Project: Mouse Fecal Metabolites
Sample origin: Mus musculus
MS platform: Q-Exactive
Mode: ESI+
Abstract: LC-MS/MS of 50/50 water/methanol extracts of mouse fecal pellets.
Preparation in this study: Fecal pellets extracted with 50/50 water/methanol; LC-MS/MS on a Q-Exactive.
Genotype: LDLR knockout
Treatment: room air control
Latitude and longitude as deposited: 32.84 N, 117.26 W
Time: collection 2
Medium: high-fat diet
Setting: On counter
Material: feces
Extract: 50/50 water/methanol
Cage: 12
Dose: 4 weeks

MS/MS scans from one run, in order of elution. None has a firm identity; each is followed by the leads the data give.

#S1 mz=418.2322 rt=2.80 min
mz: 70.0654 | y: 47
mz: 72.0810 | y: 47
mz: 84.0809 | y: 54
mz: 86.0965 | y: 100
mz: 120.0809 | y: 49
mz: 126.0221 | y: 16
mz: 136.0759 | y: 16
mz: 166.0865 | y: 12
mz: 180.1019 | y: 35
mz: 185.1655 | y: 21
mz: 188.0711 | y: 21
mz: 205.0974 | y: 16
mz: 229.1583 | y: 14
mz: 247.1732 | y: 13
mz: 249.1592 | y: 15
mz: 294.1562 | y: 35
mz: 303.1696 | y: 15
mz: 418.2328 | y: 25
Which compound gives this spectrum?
By mass alone: 120.0809 C8H10N+, 86.0965 C5H12N+, 84.0809 C5H10N+, 72.0810 C4H10N+, 70.0654 C4H8N+.

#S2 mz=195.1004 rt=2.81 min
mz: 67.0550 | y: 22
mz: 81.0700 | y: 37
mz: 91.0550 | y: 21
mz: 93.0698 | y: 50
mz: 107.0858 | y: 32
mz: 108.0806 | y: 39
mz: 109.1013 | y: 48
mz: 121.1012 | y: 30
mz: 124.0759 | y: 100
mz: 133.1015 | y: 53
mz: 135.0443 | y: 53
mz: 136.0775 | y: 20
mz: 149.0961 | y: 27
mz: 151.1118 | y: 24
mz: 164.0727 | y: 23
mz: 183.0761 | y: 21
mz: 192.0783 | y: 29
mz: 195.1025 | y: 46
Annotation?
Ion formula C11H15O3+; adduct and structure open. Estimated probability 0.92.
Peak formulas, by exact mass: 195.1025 precursor; 151.1118 C10H15O+; 149.0961 C10H13O+; 135.0443 C8H7O2+; 133.1015 C10H13+; 121.1012 C9H13+; 109.1013 C8H13+; 107.0858 C8H11+; 93.0698 C7H9+; 91.0550 C7H7+; 81.0700 C6H9+; 67.0550 C5H7+

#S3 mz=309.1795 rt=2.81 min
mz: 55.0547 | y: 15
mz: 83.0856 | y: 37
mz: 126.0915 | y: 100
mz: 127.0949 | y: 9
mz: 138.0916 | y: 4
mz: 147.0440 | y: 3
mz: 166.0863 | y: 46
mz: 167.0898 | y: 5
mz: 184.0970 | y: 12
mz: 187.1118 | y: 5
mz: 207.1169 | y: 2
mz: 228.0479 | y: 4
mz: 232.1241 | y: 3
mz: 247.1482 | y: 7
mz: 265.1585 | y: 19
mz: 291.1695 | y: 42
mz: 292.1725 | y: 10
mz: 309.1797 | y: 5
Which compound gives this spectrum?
Candidate ion formulas, none certain: C16H25N2O4+, score 0.83. The first would be C16H24N2O4 as [M+H]+. Under C16H25N2O4+: assigned ions: 291.1695 C16H23N2O3+, 187.1118 C13H15O+, 184.0970 C9H14NO3+, 166.0863 C9H12NO2+, 138.0916 C8H12NO+, 126.0915 C7H12NO+, 83.0856 C6H11+, 55.0547 C4H7+. Losses from the precursor: H2O to 291.1695.
